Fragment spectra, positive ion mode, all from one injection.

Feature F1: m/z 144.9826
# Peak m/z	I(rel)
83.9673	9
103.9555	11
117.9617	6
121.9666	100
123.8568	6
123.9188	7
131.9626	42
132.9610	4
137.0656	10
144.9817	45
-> Reads as inorganic or metal-containing ion. RT = 9.7 min

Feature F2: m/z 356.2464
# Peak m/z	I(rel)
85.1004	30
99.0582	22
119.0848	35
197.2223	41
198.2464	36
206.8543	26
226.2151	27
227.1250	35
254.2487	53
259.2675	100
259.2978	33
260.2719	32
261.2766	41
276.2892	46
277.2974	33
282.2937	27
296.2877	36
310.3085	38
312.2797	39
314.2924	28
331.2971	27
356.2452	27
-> Neutral losses: SO3 to 276.2892. Fragments with one fitting formula: 85.1004 C6H13+. RT = 6.6 min

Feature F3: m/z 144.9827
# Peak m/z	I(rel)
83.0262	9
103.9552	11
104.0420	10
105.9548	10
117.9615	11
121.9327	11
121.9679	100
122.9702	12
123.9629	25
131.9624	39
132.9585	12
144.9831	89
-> Reads as inorganic or metal-containing ion. RT = 9.8 min

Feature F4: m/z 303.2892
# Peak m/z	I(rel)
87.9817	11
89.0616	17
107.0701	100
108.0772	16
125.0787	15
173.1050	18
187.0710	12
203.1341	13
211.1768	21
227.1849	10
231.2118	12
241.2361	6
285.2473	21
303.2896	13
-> Composition C18H39O3+; not identified further. This scan alone may not settle the call. Some main peaks are unassigned, so the spectrum may be mixed. RT = 6.7 min

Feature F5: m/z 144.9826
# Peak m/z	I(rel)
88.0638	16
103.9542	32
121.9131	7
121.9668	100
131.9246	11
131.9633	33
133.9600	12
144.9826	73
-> Reads as iron adduct ion (FeC3H7NO2+). This scan alone may not settle the call. RT = 9.6 min

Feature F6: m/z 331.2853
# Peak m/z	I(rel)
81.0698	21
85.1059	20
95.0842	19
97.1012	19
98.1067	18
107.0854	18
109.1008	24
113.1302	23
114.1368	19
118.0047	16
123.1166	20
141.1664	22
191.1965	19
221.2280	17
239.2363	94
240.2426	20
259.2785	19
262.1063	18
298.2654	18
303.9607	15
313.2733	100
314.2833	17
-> Composition C19H39O4+; not identified further. RT = 7.4 min

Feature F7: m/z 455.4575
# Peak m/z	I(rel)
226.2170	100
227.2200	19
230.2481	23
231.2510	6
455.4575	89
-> Tentative formulas, best first: C28H59N2O2+, score 0.36. RT = 7.5 min

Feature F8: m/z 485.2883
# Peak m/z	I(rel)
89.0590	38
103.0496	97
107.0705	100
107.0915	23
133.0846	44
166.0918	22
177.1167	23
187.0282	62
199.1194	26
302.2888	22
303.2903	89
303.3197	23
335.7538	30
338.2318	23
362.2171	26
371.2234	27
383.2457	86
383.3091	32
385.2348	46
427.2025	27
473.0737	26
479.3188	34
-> Fragments with one fitting formula: 107.0705 C4H11O3+, 89.0590 C4H9O2+. Commonly read as 89.0590 (polyethylene glycol unit), though other structures fit. RT = 6.7 min

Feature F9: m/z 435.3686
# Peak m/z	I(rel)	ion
85.1012	15	C6H13+
89.0593	34
99.1164	12	C7H15+
114.1389	11
131.0695	13	C6H11O3+
133.0848	66
134.0905	11
151.0973	12	C6H15O4+
177.1074	22
177.1273	19	C12H17O+
195.1309	12
197.2304	19
221.1440	15
239.1498	57	C10H23O6+
255.2291	18
256.2463	11
285.2790	10	C18H37O2+
287.2957	12	C18H39O2+
315.2199	15
367.2058	12
433.2112	10
435.3676	100	C24H51O6+ precursor
-> Likely formula C24H50O6 ([M+H]+, ion C24H51O6+). RT = 7.0 min.
Possible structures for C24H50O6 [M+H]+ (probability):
- CCCCCCCCCCCCCCOCCOCCOCCOCCOCCO (0.37)
- CCCCCCCCOCCOCCOCCOCCOCCOCCCCCC (0.22)
- CCCCCCCOCCOCCOCCOCCOCCOCCCCCCC (0.05)
- CCCCCCCCCCOCCOCCOCCOCCOCCOCCCC (0.04)
- none of these (0.32)

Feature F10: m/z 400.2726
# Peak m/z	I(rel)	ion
85.0986	7
89.0613	9
90.0637	7
104.0745	8
107.0700	100	C4H11O3+
109.0300	12
144.0771	8
187.0250	25
197.2239	17
205.0398	9
226.2181	8
269.2544	7
270.2433	24	C16H32NO2+
296.2960	25
297.3391	9
303.2904	97	C18H39O3+ (loss of H3NO3S)
304.2923	26
306.0229	8
320.3190	10
321.3164	11
383.2511	18
384.2760	8
-> Best ion formula, uncertain: C18H42NO6S+. Likely class: Organic sulfuric acids and derivatives. RT = 6.7 min

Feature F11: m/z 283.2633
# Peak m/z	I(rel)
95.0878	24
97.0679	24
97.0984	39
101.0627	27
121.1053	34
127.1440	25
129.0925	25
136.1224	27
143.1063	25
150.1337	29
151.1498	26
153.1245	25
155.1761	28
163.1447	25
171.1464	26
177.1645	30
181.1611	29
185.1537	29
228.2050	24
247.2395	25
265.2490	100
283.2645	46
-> Composition C18H35O2+; not identified further. Some main peaks are unassigned, so the spectrum may be mixed. RT = 8.0 min

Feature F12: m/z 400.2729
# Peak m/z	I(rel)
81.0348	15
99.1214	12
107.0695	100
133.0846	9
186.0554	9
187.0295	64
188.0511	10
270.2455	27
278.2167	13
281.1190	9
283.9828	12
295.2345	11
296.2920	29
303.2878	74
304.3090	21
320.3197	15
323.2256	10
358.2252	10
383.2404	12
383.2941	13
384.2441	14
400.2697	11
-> Best ion formula, uncertain: C18H42NO6S+. This scan alone may not settle the call. RT = 6.7 min

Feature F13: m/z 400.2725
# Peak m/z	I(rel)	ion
89.0585	16	C4H9O2+
102.0643	10
107.0703	100	C4H11O3+
108.0739	10
109.8494	8
124.9920	15
133.0877	16
164.1059	8	C10H14NO+
177.1140	7
187.0239	12
199.1256	10
205.0356	8
270.2448	19	C16H32NO2+
282.3169	8
296.2952	25
296.6961	9
303.2893	59	C18H39O3+ (loss of H3NO3S)
304.2927	12
304.3211	10
318.1897	8
320.3121	8
398.3336	11
-> Likely formula C18H38O6S ([M+NH4]+, ion C18H42NO6S+). Likely class: Organic sulfuric acids and derivatives. This scan alone may not settle the call. RT = 6.8 min.
Possible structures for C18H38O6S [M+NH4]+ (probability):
- 2-(2-tetradecoxyethoxy)ethyl hydrogen sulfate, CCCCCCCCCCCCCCOCCOCCOS(=O)(=O)O (0.37)
- none of these (0.63)

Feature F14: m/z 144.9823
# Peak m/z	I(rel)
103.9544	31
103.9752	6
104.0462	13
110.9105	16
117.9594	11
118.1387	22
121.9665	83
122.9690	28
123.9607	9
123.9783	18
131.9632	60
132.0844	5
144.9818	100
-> Reads as inorganic or metal-containing ion. RT = 9.7 min

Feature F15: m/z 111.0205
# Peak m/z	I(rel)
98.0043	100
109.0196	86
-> Best ion formula, uncertain: C2H8O3P+. This scan alone may not settle the call. Some main peaks are unassigned, so the spectrum may be mixed. RT = 9.8 min

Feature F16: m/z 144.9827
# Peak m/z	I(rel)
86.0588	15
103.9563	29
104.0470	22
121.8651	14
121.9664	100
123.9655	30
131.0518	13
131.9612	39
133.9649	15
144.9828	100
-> Reads as inorganic or metal-containing ion. RT = 9.6 min

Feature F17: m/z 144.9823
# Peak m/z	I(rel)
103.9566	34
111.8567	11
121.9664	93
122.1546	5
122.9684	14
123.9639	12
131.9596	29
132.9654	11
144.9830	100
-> Reads as inorganic or metal-containing ion. RT = 9.7 min

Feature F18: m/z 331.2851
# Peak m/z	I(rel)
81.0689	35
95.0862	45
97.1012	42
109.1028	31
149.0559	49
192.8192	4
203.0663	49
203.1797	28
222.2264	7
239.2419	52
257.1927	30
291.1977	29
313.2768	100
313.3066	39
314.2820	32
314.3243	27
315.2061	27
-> Composition C19H39O4+; not identified further. Some main peaks are unassigned, so the spectrum may be mixed. RT = 7.5 min

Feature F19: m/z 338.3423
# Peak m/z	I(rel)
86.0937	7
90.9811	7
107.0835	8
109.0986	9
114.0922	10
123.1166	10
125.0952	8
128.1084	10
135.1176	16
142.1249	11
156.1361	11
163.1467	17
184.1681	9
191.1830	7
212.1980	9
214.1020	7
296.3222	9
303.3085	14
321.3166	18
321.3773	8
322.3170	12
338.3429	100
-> Probably FA 22:1 amide, C22H43NO, as [M+H]+. RT = 8.7 min

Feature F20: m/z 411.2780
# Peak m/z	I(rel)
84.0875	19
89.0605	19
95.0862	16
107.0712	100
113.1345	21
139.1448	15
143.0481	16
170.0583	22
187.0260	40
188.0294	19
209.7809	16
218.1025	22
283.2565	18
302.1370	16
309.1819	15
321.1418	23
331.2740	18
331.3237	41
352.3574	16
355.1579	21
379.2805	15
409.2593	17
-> Best ion formula, uncertain: C20H43O6S+. RT = 7.8 min

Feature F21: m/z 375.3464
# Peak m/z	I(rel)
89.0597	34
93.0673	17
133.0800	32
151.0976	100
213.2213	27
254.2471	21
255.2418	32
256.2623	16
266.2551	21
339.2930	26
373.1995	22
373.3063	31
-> Best ion formula, uncertain: C22H47O4+. This scan alone may not settle the call. RT = 7.9 min

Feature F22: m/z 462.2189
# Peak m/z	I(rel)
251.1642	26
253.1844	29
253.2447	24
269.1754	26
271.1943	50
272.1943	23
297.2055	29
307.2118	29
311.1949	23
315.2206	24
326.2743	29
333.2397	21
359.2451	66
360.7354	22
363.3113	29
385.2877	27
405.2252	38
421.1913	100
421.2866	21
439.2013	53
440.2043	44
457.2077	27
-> Unassigned. RT = 6.8 min

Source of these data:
Species named by the depositors: Homo sapiens
Instrument: maXis
Study design: Personal beauty products brought in by volunteers were analysed by LC-MS/MS to catalogue ingredients that later appear on skin. The products were sampled before the study (T0) and when volunteers returned to their normal routine (weeks 7-9). Each run is one product from one volunteer.
This injection: material: personal beauty product; method: UPLC-Q-TOF maXis positive mode
Title: Personal Beauty products used during T0 and T7-T9
